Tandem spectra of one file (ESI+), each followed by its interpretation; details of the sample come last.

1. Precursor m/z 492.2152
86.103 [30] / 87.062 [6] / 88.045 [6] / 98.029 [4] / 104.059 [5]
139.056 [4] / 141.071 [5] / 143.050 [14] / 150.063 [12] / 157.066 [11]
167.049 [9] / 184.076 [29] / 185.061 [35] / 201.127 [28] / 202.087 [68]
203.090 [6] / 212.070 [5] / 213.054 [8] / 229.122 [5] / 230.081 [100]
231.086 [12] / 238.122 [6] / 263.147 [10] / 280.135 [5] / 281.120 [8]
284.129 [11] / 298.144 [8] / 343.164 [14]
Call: Likely formula C19H33N5O8S ([M+H]+, ion C19H34N5O8S+). RT = 175 s.
Structure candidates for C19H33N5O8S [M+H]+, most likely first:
CSCCC(NC(=O)C(CC(C)C)NC(=O)C(CC(=O)O)NC(=O)C(N)CC(N)=O)C(=O)O (in silico) (8%)
CCC(C)C(NC(=O)C(CC(=O)O)NC(=O)C(N)CC(N)=O)C(=O)NC(CCSC)C(=O)O (in silico) (5%)
something else (87%)
Annotated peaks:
141.071: C11H9+
143.050: C10H7O+
157.066: C11H9O+
202.087: C12H12NO2+

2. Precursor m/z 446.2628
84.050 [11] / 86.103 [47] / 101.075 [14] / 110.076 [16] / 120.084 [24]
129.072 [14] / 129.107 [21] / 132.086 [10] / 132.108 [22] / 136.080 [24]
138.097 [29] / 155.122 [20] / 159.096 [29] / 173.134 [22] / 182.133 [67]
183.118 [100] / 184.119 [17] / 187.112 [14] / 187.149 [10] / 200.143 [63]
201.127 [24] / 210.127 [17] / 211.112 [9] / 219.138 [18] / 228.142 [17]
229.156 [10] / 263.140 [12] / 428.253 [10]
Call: Mass differences fit H2O to 428.253. By mass alone: 173.134 C13H17+, 129.072 C10H9+. RT = 188 s

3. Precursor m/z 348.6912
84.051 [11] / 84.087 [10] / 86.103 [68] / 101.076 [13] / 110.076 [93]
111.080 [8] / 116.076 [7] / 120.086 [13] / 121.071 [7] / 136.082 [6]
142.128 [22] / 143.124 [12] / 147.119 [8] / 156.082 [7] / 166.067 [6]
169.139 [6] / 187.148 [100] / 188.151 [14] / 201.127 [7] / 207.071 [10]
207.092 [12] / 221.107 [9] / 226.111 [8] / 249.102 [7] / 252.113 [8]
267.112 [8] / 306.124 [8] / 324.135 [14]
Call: By mass alone: 147.119 C11H15+. RT = 194 s

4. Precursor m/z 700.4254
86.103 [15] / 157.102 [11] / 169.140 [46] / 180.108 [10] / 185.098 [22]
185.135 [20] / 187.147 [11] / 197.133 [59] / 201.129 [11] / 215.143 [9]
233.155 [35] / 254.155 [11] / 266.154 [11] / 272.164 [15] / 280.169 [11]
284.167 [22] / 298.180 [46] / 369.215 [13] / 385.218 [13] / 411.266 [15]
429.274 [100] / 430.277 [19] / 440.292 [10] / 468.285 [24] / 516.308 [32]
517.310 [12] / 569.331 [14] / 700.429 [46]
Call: Best ion formula, uncertain: C32H58N7O10+. RT = 228 s.
Annotated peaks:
157.102: C12H13+
185.098: C13H13O+
185.135: C14H17+
187.147: C9H19N2O2+
197.133: C15H17+
201.129: C14H17O+
233.155: C15H21O2+
254.155: C17H20NO+
411.266: C20H35N4O5+
516.308: C23H42N5O8+
700.429: precursor

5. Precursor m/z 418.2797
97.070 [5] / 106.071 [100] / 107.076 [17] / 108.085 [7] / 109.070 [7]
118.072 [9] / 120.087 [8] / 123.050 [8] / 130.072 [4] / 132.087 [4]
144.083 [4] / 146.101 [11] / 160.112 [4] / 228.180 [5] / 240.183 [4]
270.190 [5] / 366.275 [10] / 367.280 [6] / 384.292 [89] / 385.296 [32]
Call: Mass differences fit H2S to 384.292. Ranked ion formulas (unconfirmed): C25H40NO2S+ (score 0.14, explains 50%). RT = 495 s

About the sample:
Organism: Mus musculus
Acquired on: impact
Infection phase: post
Treatment: Trypanosoma cruzi infection (CL+Luc)
Extract: 50% methanol
Time: day 7 post-infection
Latitude and longitude as deposited: 32.84 N, 117.26 W
Material: feces
Method: LC-MS C18 positive ESI, maXis Impact
Health: Chagas disease (infected)
